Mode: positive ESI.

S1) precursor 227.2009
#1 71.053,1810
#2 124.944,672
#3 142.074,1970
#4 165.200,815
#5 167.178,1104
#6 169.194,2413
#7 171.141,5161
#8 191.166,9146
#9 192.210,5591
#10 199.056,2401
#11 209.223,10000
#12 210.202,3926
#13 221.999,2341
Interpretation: Composition C14H27O2+; not identified further. This scan alone may not settle the call. Some main peaks are unassigned, so the spectrum may be mixed. Observed at 6.9 min.

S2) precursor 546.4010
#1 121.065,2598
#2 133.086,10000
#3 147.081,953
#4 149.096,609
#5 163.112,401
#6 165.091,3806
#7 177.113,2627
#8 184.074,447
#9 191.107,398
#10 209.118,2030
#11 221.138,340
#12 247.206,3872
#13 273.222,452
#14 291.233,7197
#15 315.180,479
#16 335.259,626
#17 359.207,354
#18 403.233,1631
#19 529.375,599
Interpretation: [M+NH4]+ of C29H52O8; a weak lead is CCCCCCCCCc1ccc(OCCOCCOCCOCCOCCOCCOCCO)cc1 or something close to it. Confidence 0.51. Observed at 6.7 min.
Structure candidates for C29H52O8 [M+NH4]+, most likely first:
CCCCCCCCCc1ccc(OCCOCCOCCOCCOCCOCCOCCO)cc1 (0.21)
CCCCCCC(C)(C)c1ccc(OCCOCCOCCOCCOCCOCCOCCO)cc1 (0.17)
something else (0.62)
Assigned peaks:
529.375 = C29H53O8+ (NH3 lost)
403.233 = C20H35O8+
315.180 = C16H27O6+
291.233 = C19H31O2+
273.222 = C19H29O+
247.206 = C17H27O+
209.118 = C12H17O3+
165.091 = C10H13O2+
163.112 = C11H15O+
149.096 = C10H13O+
147.081 = C10H11O+
121.065 = C8H9O+

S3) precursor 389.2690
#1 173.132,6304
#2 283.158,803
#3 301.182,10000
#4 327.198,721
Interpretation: Composition C24H37O4+; not identified further. This scan alone may not settle the call. Observed at 7.3 min.

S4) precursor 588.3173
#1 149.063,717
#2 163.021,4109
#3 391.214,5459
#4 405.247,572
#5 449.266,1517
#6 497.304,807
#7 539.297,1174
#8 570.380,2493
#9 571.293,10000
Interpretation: Losses from the precursor: NH3 to 571.293. Formula: undetermined. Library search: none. Observed at 6.6 min.

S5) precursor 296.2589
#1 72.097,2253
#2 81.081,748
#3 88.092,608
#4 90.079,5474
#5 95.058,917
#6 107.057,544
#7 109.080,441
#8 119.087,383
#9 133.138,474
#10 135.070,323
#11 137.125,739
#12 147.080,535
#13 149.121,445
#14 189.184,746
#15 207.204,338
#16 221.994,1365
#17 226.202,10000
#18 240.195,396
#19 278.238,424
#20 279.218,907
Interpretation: Best ion formula, uncertain: C18H34NO2+. Some main peaks are unassigned, so the spectrum may be mixed. Observed at 6.7 min.

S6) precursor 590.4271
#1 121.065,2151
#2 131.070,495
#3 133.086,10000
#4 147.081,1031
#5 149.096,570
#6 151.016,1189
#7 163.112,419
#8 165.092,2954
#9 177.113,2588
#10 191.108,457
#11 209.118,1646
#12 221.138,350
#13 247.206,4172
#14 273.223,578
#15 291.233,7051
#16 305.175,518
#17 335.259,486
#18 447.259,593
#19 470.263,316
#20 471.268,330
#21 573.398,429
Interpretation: [M+NH4]+ of C31H56O9; a weak lead is CCCCCCCCCc1ccc(OCCOCCOCCOCCOCCOCCOCCOCCO)cc1 or something close to it. Likely class: Phenol ethers. Confidence 0.52. Observed at 6.8 min.
Structure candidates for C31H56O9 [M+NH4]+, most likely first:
CCCCCCCCCc1ccc(OCCOCCOCCOCCOCCOCCOCCOCCO)cc1 (0.40)
CCCCCCC(C)(C)c1ccc(OCCOCCOCCOCCOCCOCCOCCOCCO)cc1 (0.08)
CCCCC(CCCC)c1ccc(OCCOCCOCCOCCOCCOCCOCCOCCO)cc1 (0.04)
CCC(C)CCC(CC)c1ccc(OCCOCCOCCOCCOCCOCCOCCOCCO)cc1 (0.04)
something else (0.44)
Assigned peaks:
573.398 = C31H57O9+ (NH3 lost)
447.259 = C22H39O9+
305.175 = C18H25O4+
291.233 = C19H31O2+
273.223 = C19H29O+
247.206 = C17H27O+
209.118 = C12H17O3+
191.108 = C12H15O2+
165.092 = C10H13O2+
163.112 = C11H15O+
149.096 = C10H13O+
147.081 = C10H11O+
131.070 = C6H11O3+
121.065 = C8H9O+

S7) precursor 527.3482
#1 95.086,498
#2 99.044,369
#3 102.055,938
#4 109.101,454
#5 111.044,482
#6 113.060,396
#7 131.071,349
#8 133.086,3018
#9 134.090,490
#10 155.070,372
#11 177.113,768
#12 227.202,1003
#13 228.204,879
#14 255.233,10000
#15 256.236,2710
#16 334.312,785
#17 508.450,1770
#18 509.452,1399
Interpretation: Fragments with one fitting formula: 133.086 C6H13O3+, 102.055 C4H8NO2+. Often a marker: 133.086 (polyethylene glycol unit); isomers are possible. Candidate ion formulas, none certain: C31H47N2O5+ 0.31. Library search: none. Observed at 6.9 min.

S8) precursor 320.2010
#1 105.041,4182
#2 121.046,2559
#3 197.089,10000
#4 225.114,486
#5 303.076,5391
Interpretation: Best ion formula, uncertain: C22H26NO+. This scan alone may not settle the call. Some main peaks are unassigned, so the spectrum may be mixed. Observed at 7.3 min.

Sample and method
Organism: Homo sapiens
Instrument: LTQ Orbitrap Velos
Sample metadata: treatment: SARS-CoV-2 infection (USA-WA1/2020); strain: HEK293T-ACE2; material: cells
Study: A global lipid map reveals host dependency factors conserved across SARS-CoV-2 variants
